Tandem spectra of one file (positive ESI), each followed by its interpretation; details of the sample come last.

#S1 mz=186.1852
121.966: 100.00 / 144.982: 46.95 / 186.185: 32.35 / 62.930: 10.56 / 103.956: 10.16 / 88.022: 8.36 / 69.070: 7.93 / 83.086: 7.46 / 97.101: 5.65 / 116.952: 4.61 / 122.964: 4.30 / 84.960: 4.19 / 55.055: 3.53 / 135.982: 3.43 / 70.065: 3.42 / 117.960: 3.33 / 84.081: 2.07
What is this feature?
Ion formula probably C11H24NO+. The call may need more than this one scan. Much of the strong signal is not assigned to this ion. It comes off at 393 s.

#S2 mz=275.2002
275.200: 100.00 C18H27O2+ (precursor) / 141.055: 39.79 / 123.044: 12.22 C7H7O2+ / 67.055: 10.39 C5H7+ / 81.070: 10.31 C6H9+ / 247.206: 8.78 C17H27O+ loss of CO / 173.097: 8.25 C12H13O+ / 135.081: 7.95 C9H11O+ / 145.101: 7.83 C11H13+ / 163.075: 7.18 C10H11O2+ / 119.086: 7.15 C9H11+ / 99.987: 7.14 / 57.070: 6.83 C4H9+ / 95.086: 6.75 C7H11+ / 107.086: 6.67 C8H11+ / 93.070: 6.12 C7H9+ / 131.085: 5.98 C10H11+ / 161.096: 5.98 C11H13O+ / 105.070: 5.89 C8H9+ / 159.117: 5.58 C12H15+ / 218.154: 5.14 / 83.086: 5.09 C6H11+
What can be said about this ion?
Ion formula probably C18H27O2+. (p = 0.69). It comes off at 394 s.

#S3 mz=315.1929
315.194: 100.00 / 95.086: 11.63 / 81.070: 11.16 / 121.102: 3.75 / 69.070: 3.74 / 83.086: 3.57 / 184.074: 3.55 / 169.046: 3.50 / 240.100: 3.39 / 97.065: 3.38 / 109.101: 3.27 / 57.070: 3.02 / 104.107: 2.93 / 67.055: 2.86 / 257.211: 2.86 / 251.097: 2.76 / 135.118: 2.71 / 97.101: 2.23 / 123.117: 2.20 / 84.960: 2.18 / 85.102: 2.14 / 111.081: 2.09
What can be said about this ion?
Low-mass fragments fit 135.118 C10H15+, 123.117 C9H15+, 121.102 C9H13+, 111.081 C7H11O+, 109.101 C8H13+, 104.107 C5H14NO+, 97.101 C7H13+, 97.065 C6H9O+, 95.086 C7H11+, 85.102 C6H13+, 83.086 C6H11+, 81.070 C6H9+, 69.070 C5H9+, 67.055 C5H7+, 57.070 C4H9+. Commonly read as 104.107 (choline), though other structures fit. No confident formula. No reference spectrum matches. It comes off at 394 s.

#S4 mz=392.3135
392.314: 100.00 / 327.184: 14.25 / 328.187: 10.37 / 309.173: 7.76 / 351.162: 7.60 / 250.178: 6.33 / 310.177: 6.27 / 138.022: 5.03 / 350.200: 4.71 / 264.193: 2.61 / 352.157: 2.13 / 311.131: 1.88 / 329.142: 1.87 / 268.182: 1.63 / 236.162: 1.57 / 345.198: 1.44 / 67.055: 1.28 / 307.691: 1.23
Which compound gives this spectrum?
The ion is C22H43NNaO3+. This ion alone may not settle the call. It comes off at 394 s.

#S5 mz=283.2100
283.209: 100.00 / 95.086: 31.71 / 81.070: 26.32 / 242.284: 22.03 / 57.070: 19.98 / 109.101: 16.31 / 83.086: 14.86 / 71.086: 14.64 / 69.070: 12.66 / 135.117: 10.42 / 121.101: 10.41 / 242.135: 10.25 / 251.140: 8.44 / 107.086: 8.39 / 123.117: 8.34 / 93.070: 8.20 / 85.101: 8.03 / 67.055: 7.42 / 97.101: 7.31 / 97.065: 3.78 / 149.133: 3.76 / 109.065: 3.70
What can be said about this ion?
Low-mass fragments fit 149.133 C11H17+, 135.117 C10H15+, 123.117 C9H15+, 121.101 C9H13+, 109.101 C8H13+, 109.065 C7H9O+, 107.086 C8H11+, 97.101 C7H13+, 97.065 C6H9O+, 95.086 C7H11+, 93.070 C7H9+, 85.101 C6H13+, 83.086 C6H11+, 81.070 C6H9+, 71.086 C5H11+, 69.070 C5H9+, 67.055 C5H7+, 57.070 C4H9+. No confident formula. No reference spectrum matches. It comes off at 395 s.

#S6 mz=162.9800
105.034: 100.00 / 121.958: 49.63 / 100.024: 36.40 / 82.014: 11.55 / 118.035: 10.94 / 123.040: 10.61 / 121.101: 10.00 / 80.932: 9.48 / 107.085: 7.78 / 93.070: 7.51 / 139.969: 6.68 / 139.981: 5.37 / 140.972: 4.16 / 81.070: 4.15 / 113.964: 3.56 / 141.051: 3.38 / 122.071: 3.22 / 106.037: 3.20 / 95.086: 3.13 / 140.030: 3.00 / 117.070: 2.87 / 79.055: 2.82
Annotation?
No confident formula. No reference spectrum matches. It comes off at 395 s.

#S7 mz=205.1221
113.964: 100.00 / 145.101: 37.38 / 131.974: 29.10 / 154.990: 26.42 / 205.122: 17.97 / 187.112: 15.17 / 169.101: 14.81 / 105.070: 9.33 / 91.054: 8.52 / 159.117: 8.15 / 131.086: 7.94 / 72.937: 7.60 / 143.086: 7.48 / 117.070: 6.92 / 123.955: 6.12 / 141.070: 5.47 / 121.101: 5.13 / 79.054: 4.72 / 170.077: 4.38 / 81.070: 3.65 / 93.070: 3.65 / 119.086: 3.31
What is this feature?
The ion is C13H17O2+. Much of the strong signal is not assigned to this ion. It comes off at 397 s.

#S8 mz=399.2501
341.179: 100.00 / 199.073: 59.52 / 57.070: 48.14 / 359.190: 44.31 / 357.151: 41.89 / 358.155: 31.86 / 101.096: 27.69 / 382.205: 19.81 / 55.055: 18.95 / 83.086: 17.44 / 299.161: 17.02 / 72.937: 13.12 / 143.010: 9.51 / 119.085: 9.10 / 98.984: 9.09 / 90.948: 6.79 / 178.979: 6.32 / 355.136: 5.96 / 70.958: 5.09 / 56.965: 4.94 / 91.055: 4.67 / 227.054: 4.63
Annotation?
[M+H]+ of C18H39O7P; best candidate, uncertain: Tri(butoxyethyl)phosphate, CCCCOCCOP(=O)(OCCOCCCC)OCCOCCCC. It comes off at 397 s.

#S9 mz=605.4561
605.456: 100.00 C40H61O4+ (precursor) / 81.070: 75.88 C6H9+ / 95.086: 64.06 C7H11+ / 67.055: 54.69 C5H7+ / 93.070: 53.32 C7H9+ / 131.085: 48.07 C10H11+ / 105.070: 37.50 C8H9+ / 69.070: 37.23 C5H9+ / 119.086: 37.11 C9H11+ / 107.086: 33.79 C8H11+ / 121.101: 32.84 C9H13+ / 169.101: 29.49 C13H13+ / 79.054: 29.47 C6H7+ / 91.054: 29.37 C7H7+ / 145.101: 28.66 C11H13+ / 129.070: 28.00 C10H9+ / 133.101: 26.56 C10H13+ / 155.085: 26.54 C12H11+ / 109.101: 26.29 C8H13+ / 143.086: 26.12 C11H11+ / 117.070: 24.54 C9H9+ / 55.055: 21.67 C4H7+
What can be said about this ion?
Ion formula probably C40H61O4+. It comes off at 397 s.

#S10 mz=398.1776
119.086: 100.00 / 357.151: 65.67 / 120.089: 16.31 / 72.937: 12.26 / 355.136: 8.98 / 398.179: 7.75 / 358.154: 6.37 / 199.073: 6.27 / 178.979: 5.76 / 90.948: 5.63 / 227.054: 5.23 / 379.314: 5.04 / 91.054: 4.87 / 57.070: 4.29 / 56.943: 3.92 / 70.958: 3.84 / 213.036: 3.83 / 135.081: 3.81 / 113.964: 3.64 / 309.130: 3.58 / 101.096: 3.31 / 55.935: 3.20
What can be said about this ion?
Reads as iron adduct ion (FeC16H38O5S+). (p = 0.50). It comes off at 398 s.

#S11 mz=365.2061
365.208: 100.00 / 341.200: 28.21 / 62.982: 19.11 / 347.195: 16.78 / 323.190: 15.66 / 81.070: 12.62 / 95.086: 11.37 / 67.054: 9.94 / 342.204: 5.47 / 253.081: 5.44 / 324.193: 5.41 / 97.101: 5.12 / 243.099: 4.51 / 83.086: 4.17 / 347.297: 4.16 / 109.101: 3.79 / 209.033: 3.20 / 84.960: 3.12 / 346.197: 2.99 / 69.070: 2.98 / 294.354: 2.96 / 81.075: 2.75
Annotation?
Low-mass fragments fit 109.101 C8H13+, 97.101 C7H13+, 95.086 C7H11+, 83.086 C6H11+, 81.070 C6H9+, 69.070 C5H9+, 67.054 C5H7+. No confident formula. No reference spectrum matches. It comes off at 398 s.

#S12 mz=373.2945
355.284: 100.00 C21H39O4+ loss of H2O / 97.101: 88.43 C7H13+ / 83.086: 86.47 C6H11+ / 85.101: 77.10 C6H13+ / 69.070: 72.75 C5H9+ / 113.096: 70.61 C7H13O+ / 299.258: 68.41 C18H35O3+ loss of C3H6O2 / 95.086: 66.70 C7H11+ / 81.070: 63.23 C6H9+ / 57.070: 39.62 C4H9+ / 109.101: 35.84 C8H13+ / 111.117: 34.52 C8H15+ / 135.117: 26.29 C10H15+ / 67.055: 24.88 C5H7+ / 123.117: 23.29 C9H15+ / 71.086: 20.83 C5H11+ / 55.055: 20.53 C4H7+ / 161.133: 19.02 C12H17+ / 245.226: 17.99 C18H29+ / 147.117: 17.85 C11H15+ / 263.236: 16.97 C18H31O+ / 175.149: 16.04 C13H19+
Annotation?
Likely the lipid MG 18:1;O (C21H40O5, [M+H]+). (p = 0.88). It comes off at 398 s.

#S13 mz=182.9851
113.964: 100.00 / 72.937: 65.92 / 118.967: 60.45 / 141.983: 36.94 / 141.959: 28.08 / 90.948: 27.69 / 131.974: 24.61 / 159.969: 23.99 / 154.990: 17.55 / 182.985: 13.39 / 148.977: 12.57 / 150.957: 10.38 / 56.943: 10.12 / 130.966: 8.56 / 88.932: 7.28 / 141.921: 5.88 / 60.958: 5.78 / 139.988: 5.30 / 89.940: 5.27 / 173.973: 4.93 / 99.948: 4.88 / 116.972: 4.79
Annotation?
Reads as inorganic or metal-containing ion. (p = 0.80). It comes off at 399 s.

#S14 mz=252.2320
95.086: 100.00 C7H11+ / 217.195: 79.98 C16H25+ loss of H2O + NH3 / 81.070: 77.49 C6H9+ / 235.206: 66.36 C16H27O+ loss of NH3 / 252.232: 59.18 C16H30NO+ (precursor) / 109.101: 55.96 C8H13+ / 69.070: 52.15 C5H9+ / 83.086: 49.05 C6H11+ / 123.117: 41.77 C9H15+ / 67.055: 40.19 C5H7+ / 97.101: 35.03 C7H13+ / 121.101: 30.86 C9H13+ / 135.117: 28.08 C10H15+ / 137.132: 25.51 C10H17+ / 133.101: 25.12 C10H13+ / 57.070: 23.39 C4H9+ / 147.117: 23.03 / 151.148: 21.75 C11H19+ / 55.055: 21.04 C4H7+ / 113.096: 20.48 C7H13O+ / 161.132: 19.30 / 85.101: 17.35 C6H13+
What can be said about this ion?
Tentatively the lipid FA 16:2 amide (C16H29NO, [M+H]+). (p = 0.55). It comes off at 399 s.

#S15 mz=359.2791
75.044: 100.00 C3H7O2+ / 57.034: 90.48 C3H5O+ / 95.086: 55.76 C7H11+ / 57.070: 55.57 C4H9+ / 71.086: 52.64 C5H11+ / 131.070: 32.96 C6H11O3+ / 109.101: 30.00 C8H13+ / 85.101: 29.61 C6H13+ / 81.070: 29.08 C6H9+ / 211.206: 26.90 C14H27O+ / 69.070: 17.21 C5H9+ / 123.117: 15.10 C9H15+ / 67.055: 15.09 C5H7+ / 97.101: 13.65 C7H13+ / 83.086: 12.34 C6H11+ / 111.117: 10.75 C8H15+ / 359.280: 8.33 C20H39O5+ (precursor) / 137.132: 7.47 C10H17+ / 285.241: 5.74 / 87.044: 5.34 C4H7O2+ / 55.055: 5.32 C4H7+ / 193.195: 4.04 C14H25+
What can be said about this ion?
The ion is C20H39O5+. (p = 0.98). It comes off at 399 s.
Structure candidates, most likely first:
- [3-(2,3-dihydroxypropoxy)-2-hydroxypropyl] tetradecanoate, CCCCCCCCCCCCCC(=O)OCC(O)COCC(O)CO as [M+H-H2O]+: 27%
- CCCCCCCCCCCCCC(=O)OC(CO)COCC(O)CO as [M+H-H2O]+: 6%
- 2,3-dihydroxypropyl 2-tetradecyloxirane-2-carboxylate, CCCCCCCCCCCCCCC1(C(=O)OCC(O)CO)CO1 as [M+H]+: 4%
- something else: 63%

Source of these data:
Species: Mus musculus
Mass spectrometer: Q Exactive
Health: healthy
Treatment: control (no sleep deprivation)
Method: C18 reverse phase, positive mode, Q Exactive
Strain: C57BL/6N
Material: serum
Extract: methanol-water (4:1)
Project: ONR Primary - plasma
